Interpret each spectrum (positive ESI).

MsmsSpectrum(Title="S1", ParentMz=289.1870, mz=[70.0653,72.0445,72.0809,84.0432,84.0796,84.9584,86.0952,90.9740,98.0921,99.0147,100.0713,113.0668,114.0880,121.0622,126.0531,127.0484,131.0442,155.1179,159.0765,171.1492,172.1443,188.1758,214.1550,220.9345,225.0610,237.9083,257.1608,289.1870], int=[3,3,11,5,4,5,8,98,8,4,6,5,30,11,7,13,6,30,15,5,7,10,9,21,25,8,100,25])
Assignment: Ion formula C12H25N4O4+; adduct and structure open. A better scan would help confirm this. RT 6.7 min.

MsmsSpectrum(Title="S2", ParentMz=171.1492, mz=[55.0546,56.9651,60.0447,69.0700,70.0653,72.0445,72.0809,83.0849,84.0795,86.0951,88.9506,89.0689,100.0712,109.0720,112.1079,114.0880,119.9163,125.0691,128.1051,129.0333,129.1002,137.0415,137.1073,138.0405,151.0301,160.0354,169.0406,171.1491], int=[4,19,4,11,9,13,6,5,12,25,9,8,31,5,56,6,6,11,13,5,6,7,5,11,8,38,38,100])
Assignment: Ion C9H19N2O+, likely [M+H]+ of C9H18N2O; structure open. Some main peaks are unassigned, so the spectrum may be mixed. RT 6.7 min.

MsmsSpectrum(Title="S3", ParentMz=230.1652, mz=[58.0655,69.0700,72.0445,72.0809,84.0795,86.0951,100.0712,101.1021,114.0880,118.0616,128.1051,130.0642,131.1170,145.0760,171.1491,212.1103,212.1756,213.1385,213.1595,230.1652], int=[2,6,5,2,21,38,100,3,9,4,1,29,1,28,2,3,1,27,4,66], ion=["","C5H9+","","","C5H10N+","C5H12N+","","","","","","C9H8N+","","C9H9N2+ (C5H11N lost)","","","","C14H17N2+ (NH3 lost)","","precursor"])
Assignment: Ion formula C14H20N3+; adduct and structure open. A better scan would help confirm this. (p = 0.96). RT 6.7 min.

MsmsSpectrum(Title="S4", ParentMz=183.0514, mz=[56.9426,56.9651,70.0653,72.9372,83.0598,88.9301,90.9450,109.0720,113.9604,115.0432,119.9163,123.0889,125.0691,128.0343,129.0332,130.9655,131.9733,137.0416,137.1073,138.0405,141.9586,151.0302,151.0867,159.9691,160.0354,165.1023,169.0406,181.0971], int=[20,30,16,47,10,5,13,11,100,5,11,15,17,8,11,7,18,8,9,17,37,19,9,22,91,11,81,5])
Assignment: Fragments with one fitting formula: 83.0598 C4H7N2+, 70.0653 C4H8N+. Possible markers: 70.0653 (proline immonium). Formula: undetermined. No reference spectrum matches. RT 6.7 min.

MsmsSpectrum(Title="S5", Charge="1+", ParentMz=412.2079, mz=[69.0337,69.0701,84.0796,85.0272,86.0952,100.0713,120.0418,129.1003,134.0591,147.0553,148.0393,198.0549,215.1179,222.1601,232.1445,246.1603,250.1550,264.1704,274.1550,300.1706,312.1707,330.1813,340.1656,348.1919,358.1762,366.2026,394.1976,412.2078], int=[3,5,9,11,100,4,80,6,5,16,15,7,4,27,81,4,17,6,6,6,5,11,4,10,6,4,5,29], ion=["","C5H9+","C5H10N+","","C5H12N+","","","","C8H8NO+","C8H7N2O+","C8H6NO2+","C12H8NO2+","","C12H20N3O+","C13H18N3O+","","C13H20N3O2+","C14H22N3O2+","","C17H22N3O2+","","","","","","","","precursor"])
Assignment: Ion formula probably C19H30N3O7+. (p = 0.51). RT 6.7 min.

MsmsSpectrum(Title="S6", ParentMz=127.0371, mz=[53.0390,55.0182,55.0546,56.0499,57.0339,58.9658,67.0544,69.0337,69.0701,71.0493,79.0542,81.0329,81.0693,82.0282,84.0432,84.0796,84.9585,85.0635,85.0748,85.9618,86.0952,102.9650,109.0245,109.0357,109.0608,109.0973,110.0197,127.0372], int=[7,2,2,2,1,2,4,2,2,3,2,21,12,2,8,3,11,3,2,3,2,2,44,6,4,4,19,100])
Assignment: Fragments with one fitting formula: 81.0329 C5H5O+, 71.0493 C4H7O+. Formula: undetermined. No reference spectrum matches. RT 6.8 min.

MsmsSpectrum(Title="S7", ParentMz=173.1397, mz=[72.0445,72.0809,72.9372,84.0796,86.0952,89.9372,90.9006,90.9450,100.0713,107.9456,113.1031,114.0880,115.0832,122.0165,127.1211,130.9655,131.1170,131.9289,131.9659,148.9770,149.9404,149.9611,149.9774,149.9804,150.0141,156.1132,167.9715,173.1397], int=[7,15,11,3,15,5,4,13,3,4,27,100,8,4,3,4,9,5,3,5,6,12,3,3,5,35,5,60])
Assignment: Ion formula probably C7H17N4O+. This spectrum alone may not be enough to confirm it. Some main peaks are unassigned, so the spectrum may be mixed. RT 6.8 min.

MsmsSpectrum(Title="S8", ParentMz=253.1160, mz=[69.0700,70.0653,72.0809,73.0285,84.0796,86.0952,98.0921,100.0713,114.0881,129.1004,137.0459,153.0999,155.1178,224.1758,226.8934,229.9277,253.1158], int=[1,8,3,2,5,7,3,4,2,2,66,100,2,2,1,1,78], ion=["","C4H8N+","","","C5H10N+","C5H12N+","","","","","C7H7NO2+•","C6H14N2NaO+","","","","","precursor"])
Assignment: Ion C10H18N2NaO4+, likely [M+Na]+ of C10H18N2O4; structure open. (p = 0.85). RT 6.8 min.
Structure candidates for C10H18N2O4 [M+Na]+, most likely first: 0.17 CC(=O)NCCCCNC(=O)CCC(=O)O (in silico); 0.83 not listed

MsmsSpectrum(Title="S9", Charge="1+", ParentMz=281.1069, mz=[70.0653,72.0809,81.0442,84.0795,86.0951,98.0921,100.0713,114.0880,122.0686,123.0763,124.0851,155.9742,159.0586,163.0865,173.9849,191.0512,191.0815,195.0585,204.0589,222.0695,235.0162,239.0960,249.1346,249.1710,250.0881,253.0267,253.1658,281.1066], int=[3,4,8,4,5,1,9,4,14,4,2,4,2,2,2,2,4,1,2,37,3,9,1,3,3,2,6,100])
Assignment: Mass differences fit C2H2O to 239.0960. Fragments with one fitting formula: 81.0442 C4H5N2+, 72.0809 C4H10N+, 70.0653 C4H8N+. Formula: undetermined. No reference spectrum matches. RT 6.8 min.

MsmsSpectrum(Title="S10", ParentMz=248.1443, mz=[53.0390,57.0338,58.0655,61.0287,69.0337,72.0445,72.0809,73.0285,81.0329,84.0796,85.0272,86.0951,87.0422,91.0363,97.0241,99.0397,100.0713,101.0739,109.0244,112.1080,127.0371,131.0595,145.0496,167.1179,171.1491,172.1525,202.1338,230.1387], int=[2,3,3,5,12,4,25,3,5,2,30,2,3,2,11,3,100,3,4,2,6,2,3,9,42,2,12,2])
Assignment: Fragments with one fitting formula: 72.0809 C4H10N+, 69.0337 C4H5O+. Formula: undetermined. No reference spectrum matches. RT 6.8 min.

MsmsSpectrum(Title="S11", Charge="1+", ParentMz=288.1555, mz=[69.0701,70.0653,72.0809,84.0796,86.0952,98.0922,100.0713,114.0881,125.0328,127.0483,128.0324,130.0854,135.0906,137.0346,153.0295,155.0452,165.1022,171.0400,183.0401,185.1648,193.0972,200.0851,201.0506,203.1178,210.1237,238.1186,239.1026,256.1292], int=[6,4,5,17,13,2,6,4,11,3,8,5,3,6,6,5,3,23,4,2,11,2,4,2,3,3,11,100], ion=["C5H9+","C4H8N+","C4H10N+","C5H10N+","C5H12N+","","","","","","","C6H12NO2+","","C6H5N2O2+","C6H5N2O3+","C6H7N2O3+","","C6H7N2O4+","","","C10H13N2O2+ (C2H9NO3 lost)","","","","","","C11H15N2O4+ (CH7NO lost)","C11H18N3O4+ (CH4O lost)"])
Assignment: Ion formula probably C12H22N3O5+. (p = 0.57). RT 6.9 min.

MsmsSpectrum(Title="S12", ParentMz=254.1863, mz=[60.0447,69.0701,70.0653,72.0445,72.0809,84.0796,86.0952,90.9740,97.0718,98.0921,100.0713,114.0880,123.0890,125.0692,135.0907,141.1022,149.1075,154.1032,167.1180,176.1183,177.1022,182.0925,194.1288,195.1128,212.1394,236.1393,236.1758,254.1863], int=[2,2,7,5,13,6,8,2,4,2,5,17,3,2,18,30,2,2,4,5,14,2,7,35,2,12,2,100], ion=["C2H6NO+","C5H9+","C4H8N+","C3H6NO+","C4H10N+","C5H10N+","C5H12N+","","","","","","","","C8H11N2+","C7H13N2O+","C9H13N2+","","C9H15N2O+ (C4H9NO lost)","C10H14N3+ (C3H10O2 lost)","C10H13N2O+ (C3H11NO lost)","C8H12N3O2+ (C5H12 lost)","C10H16N3O+ (C3H8O lost)","C10H15N2O2+ (C3H9N lost)","C10H18N3O2+ (C3H6 lost)","","C13H22N3O+ (H2O lost)","precursor"])
Assignment: Ion formula probably C13H24N3O2+. This ion alone may not settle the call. (p = 0.55). RT 6.9 min.

MsmsSpectrum(Title="S13", Charge="1+", ParentMz=181.0972, mz=[69.0700,70.0653,70.9420,80.0494,82.0646,84.0432,84.0796,86.0952,93.0665,97.0718,98.0921,108.0395,111.9642,112.0828,121.0986,125.0691,135.0907,137.1074,139.9634,149.0305,149.1074,153.1023,163.0865,163.1118,163.1229,164.1070,167.0816,181.0971], int=[1,29,1,1,1,11,1,1,1,1,1,1,2,2,1,13,2,1,1,1,32,4,6,1,3,1,2,100], ion=["","C4H8N+","","","","C4H6NO+ (C5H7NO lost)","","","","","","","","","","","C8H11N2+ (CH2O2 lost)","C8H13N2+ (CO2 lost)","","","","C8H13N2O+ (CO lost)","C9H11N2O+ (H2O lost)","","","","C8H11N2O2+ (CH2 lost)","precursor"])
Assignment: Ion formula C9H13N2O2+; adduct and structure open. (p = 0.99). RT 6.9 min.

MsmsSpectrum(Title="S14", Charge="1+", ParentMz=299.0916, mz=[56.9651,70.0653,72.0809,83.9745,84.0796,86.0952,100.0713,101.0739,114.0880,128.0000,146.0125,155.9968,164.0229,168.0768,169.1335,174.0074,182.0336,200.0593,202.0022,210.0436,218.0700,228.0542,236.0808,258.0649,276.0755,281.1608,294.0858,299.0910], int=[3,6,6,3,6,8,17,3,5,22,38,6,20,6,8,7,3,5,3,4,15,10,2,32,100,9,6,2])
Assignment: Likely metal adduct ion. (p = 0.68). RT 6.9 min.

MsmsSpectrum(Title="S15", Charge="1+", ParentMz=367.2705, mz=[60.0447,69.0701,70.0653,72.0445,72.0809,84.0796,86.0952,95.0569,97.0718,100.0713,114.0881,114.0993,123.0889,128.1051,137.0710,151.0867,155.0815,163.1230,169.0972,171.1493,205.1337,222.1601,254.1864,258.0647,264.1707,282.1812,367.2704], int=[1,3,1,2,4,2,29,1,1,1,7,1,1,3,4,4,2,7,2,1,1,3,1,1,10,22,100], ion=["","C5H9+","","C3H6NO+","C4H10N+","C5H10N+","C5H12N+","","","","","","","","C7H9N2O+","C8H11N2O+","C7H11N2O2+","C10H15N2+","C8H13N2O2+","","","C12H20N3O+","","","","","precursor"])
Assignment: Ion formula probably C19H35N4O3+. (p = 0.66). RT 6.9 min.

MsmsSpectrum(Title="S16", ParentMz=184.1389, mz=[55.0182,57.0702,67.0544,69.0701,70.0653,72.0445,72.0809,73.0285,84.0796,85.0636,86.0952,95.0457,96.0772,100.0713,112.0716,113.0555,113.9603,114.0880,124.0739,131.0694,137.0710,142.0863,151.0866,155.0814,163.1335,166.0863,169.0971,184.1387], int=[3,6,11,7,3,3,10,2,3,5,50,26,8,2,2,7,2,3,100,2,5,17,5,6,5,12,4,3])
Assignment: Formula: undetermined. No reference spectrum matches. RT 6.9 min.

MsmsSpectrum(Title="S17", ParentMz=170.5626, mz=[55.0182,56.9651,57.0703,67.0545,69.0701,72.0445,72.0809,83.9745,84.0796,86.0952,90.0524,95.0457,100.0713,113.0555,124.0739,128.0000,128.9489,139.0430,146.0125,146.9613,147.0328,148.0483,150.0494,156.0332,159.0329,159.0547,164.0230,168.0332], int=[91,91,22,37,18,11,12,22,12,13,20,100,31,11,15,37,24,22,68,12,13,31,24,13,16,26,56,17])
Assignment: Formula: undetermined. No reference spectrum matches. RT 6.9 min.

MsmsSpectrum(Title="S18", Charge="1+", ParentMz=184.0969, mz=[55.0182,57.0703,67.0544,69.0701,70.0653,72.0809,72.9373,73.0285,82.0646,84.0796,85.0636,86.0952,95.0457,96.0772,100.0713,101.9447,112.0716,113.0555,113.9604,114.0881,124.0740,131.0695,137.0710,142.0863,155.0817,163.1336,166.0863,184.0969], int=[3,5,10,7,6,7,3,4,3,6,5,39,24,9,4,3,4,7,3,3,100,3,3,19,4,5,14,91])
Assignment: Ion formula C9H14NO3+; adduct and structure open. This ion alone may not settle the call. RT 6.9 min.

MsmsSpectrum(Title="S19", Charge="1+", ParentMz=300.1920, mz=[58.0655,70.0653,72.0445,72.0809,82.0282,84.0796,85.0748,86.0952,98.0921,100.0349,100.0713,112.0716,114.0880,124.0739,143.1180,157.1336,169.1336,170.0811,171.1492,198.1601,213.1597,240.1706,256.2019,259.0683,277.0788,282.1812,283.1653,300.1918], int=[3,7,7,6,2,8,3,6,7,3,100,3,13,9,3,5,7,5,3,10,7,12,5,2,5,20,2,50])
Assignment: Ion formula probably C14H26N3O4+. RT 6.9 min.

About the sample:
Organism: Caenorhabditis elegans
Acquired on: Q Exactive HF
Preparation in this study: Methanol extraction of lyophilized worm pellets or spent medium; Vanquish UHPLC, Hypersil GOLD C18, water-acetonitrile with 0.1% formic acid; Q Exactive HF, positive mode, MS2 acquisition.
Material: spent medium (exo-metabolome)
Method: positive ion mode
Genotype: cest-33 mutant
Data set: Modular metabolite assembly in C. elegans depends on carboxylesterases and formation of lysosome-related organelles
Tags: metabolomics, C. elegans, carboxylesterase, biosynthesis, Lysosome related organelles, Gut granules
